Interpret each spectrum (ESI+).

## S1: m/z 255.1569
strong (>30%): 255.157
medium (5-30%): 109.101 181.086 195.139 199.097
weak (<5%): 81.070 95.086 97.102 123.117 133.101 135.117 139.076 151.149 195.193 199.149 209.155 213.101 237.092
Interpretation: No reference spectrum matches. No confident formula. Small ions: 133.101 C10H13+, 97.102 C7H13+. Eluted at 4.4 min.

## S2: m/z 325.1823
strong (>30%): 93.070 [C7H9+] 99.044 [C5H7O2+] 121.101 [C9H13+] 171.081 [C12H11O+ (C9H14O2 lost)] 197.096 [C14H13O+ (C7H12O2 lost)] 211.110 226.147 265.098 325.183 [C21H25O3+ precursor]
medium (5-30%): 83.086 [C6H11+] 92.050 149.096 [C10H13O+ (C11H12O2 lost)] 167.107 [C10H15O2+ (C11H10O lost)] 183.080 [C13H11O+ (C8H14O2 lost)] 184.100 209.096 [C15H13O+ (C6H12O2 lost)] 223.112 [C16H15O+ (C5H10O2 lost)] 249.127 [C18H17O+ (C3H8O2 lost)] 251.142 [C18H19O+ (C3H6O2 lost)] 257.117 [C16H17O3+ (C5H8 lost)] 307.138 307.173
Interpretation: Composition C21H25O3+; not identified further. A better scan would help confirm this. Eluted at 4.6 min.

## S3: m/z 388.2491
strong (>30%): 167.107 [C10H15O2+] 171.081 [C12H11O+] 197.096 [C14H13O+ (C9H21NO3 lost)] 211.112 [C15H15O+ (C8H19NO3 lost)] 257.117 [C16H17O3+ (C7H17NO lost)] 307.169 [C21H23O2+ (C2H11NO2 lost)] 325.179 [C21H25O3+ (C2H9NO lost)] 388.247 [C23H34NO4+ precursor]
medium (5-30%): 79.098 93.070 [C7H9+] 99.044 [C5H7O2+] 121.101 [C9H13+] 149.096 [C10H13O+] 159.081 [C11H11O+] 175.004 183.082 [C13H11O+] 209.096 [C15H13O+ (C8H21NO3 lost)] 233.194 239.106 249.126 279.174 [C20H23O+ (C3H11NO3 lost)] 337.049
Interpretation: Likely formula C23H30O4 ([M+NH4]+, ion C23H34NO4+). Eluted at 4.6 min.

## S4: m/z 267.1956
strong (>30%): 98.984 105.034 [C7H5O+ (C9H22O2 lost)] 249.185 [C16H25O2+ (H2O lost)] 267.195 [C16H27O3+ precursor]
medium (5-30%): 81.070 [C6H9+ (C10H18O3 lost)] 89.060 95.086 [C7H11+ (C9H16O3 lost)] 105.070 [C8H9+ (C8H18O3 lost)] 107.085 [C8H11+ (C8H16O3 lost)] 109.102 [C8H13+ (C8H14O3 lost)] 121.101 [C9H13+ (C7H14O3 lost)] 123.081 [C8H11O+ (C8H16O2 lost)] 135.117 [C10H15+ (C6H12O3 lost)] 149.134 [C11H17+ (C5H10O3 lost)] 231.174 [C16H23O+ (2 H2O lost)]
weak (<5%): 108.935 133.101 [C10H13+ (C6H14O3 lost)] 180.934 187.028 226.154
Interpretation: Likely formula C16H26O3 ([M+H]+, ion C16H27O3+). Eluted at 4.6 min.
Chance of each structure for C16H26O3 [M+H]+: 3,4-Dimethyl-5-propyl-2-furanheptanoic acid, CCCc1oc(CCCCCCC(=O)O)c(C)c1C: 0.10; 5-Hexyl-2-furanhexanoic acid, CCCCCCc1ccc(CCCCCC(=O)O)o1: 0.04; CC1CCC2C(C)C(C)OC3OC4(C)CCC1C32O4: 0.04; 5-Butyl-2-furanoctanoic acid, CCCCc1ccc(CCCCCCCC(=O)O)o1: 0.04; 9-(5-propylfuran-2-yl)nonanoic acid, CCCc1ccc(CCCCCCCCC(=O)O)o1: 0.03; none of these: 0.75

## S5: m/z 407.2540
strong (>30%): 198.055 [C12H8NO2+] 215.082 [C12H11N2O2+ (C10H24O3 lost)] 216.066 [C12H10NO3+ (C10H25NO2 lost)]
medium (5-30%): 120.044 [C7H6NO+] 162.056 [C9H8NO2+] 233.092 [C12H13N2O3+ (C10H22O2 lost)] 234.076 [C12H12NO4+ (C10H23NO lost)] 258.186 [C17H24NO+ (C5H11NO4 lost)] 353.223 [C22H29N2O2+ (3 H2O lost)] 389.244 [C22H33N2O4+ (H2O lost)]
weak (<5%): 170.060 [C11H8NO+] 282.186 [C19H24NO+ (C3H11NO4 lost)]
Interpretation: Likely formula C22H34N2O5 ([M+H]+, ion C22H35N2O5+). Eluted at 4.6 min.

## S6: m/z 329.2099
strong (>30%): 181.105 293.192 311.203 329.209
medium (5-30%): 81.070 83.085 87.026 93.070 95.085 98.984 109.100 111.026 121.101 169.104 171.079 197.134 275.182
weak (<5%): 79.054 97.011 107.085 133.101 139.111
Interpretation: Best ion formula, uncertain: C21H29O3+. A better scan would help confirm this. Eluted at 4.9 min.

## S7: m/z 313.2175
strong (>30%): 100.076 313.219 [C21H29O2+ precursor]
medium (5-30%): 81.070 [C6H9+] 83.086 [C6H11+] 87.027 95.086 [C7H11+] 107.086 [C8H11+] 109.101 [C8H13+] 147.117 [C11H15+ (C10H14O2 lost)] 169.102 [C13H13+ (C8H16O2 lost)] 171.081 [C12H11O+ (C9H18O lost)] 197.134 211.115 211.148 [C16H19+ (C5H10O2 lost)] 225.128 [C16H17O+ (C5H12O lost)] 225.164 [C17H21+ (C4H8O2 lost)] 267.211 [C20H27+ (CH2O2 lost)] 268.227 268.263 277.217 295.208 [C21H27O+ (H2O lost)] 296.294
Interpretation: Best ion formula, uncertain: C21H29O2+. Eluted at 4.9 min.

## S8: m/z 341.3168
strong (>30%): 81.070 [C6H9+] 95.086 [C7H11+] 109.101 [C8H13+] 135.117 [C10H15+] 149.132 [C11H17+ (C9H24N2O2 lost)] 185.115 243.211 261.221 278.248 [C18H32NO+ (C2H9NO lost)]
medium (5-30%): 83.086 [C6H11+] 93.070 [C7H9+] 100.076 [C5H10NO+] 107.086 [C8H11+] 114.091 [C6H12NO+] 121.101 [C9H13+] 123.117 [C9H15+] 131.086 [C10H11+] 133.102 [C10H13+] 161.133 [C12H17+ (C8H24N2O2 lost)] 163.148 [C12H19+ (C8H22N2O2 lost)] 173.133 [C13H17+ (C7H24N2O2 lost)] 177.164 [C13H21+ (C7H20N2O2 lost)]
Interpretation: Likely formula C20H40N2O2 ([M+H]+, ion C20H41N2O2+). A better scan would help confirm this. Eluted at 5.0 min.

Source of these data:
Organism or sample type: Amycolatopsis
MS platform: Q-Exactive
Preparation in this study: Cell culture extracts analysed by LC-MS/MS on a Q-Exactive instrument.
Study design: Non-targeted MS/MS profiling of extracts from Amycolatopsis cell cultures, with blank runs included.
Method: Q-Exactive LC-MS/MS
Material: cell culture extract
Title: Amycolatopsis Extracts
Repository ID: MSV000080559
